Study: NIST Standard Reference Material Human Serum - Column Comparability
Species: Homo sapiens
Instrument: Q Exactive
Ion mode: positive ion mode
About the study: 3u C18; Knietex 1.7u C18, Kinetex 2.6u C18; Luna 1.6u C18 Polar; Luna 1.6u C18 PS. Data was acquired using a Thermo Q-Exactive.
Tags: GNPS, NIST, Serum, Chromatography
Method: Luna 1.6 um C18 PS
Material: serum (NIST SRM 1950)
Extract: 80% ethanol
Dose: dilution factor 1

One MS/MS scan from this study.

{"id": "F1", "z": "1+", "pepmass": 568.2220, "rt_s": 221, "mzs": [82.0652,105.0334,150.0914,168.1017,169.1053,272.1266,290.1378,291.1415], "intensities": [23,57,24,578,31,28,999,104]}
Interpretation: Unassigned.
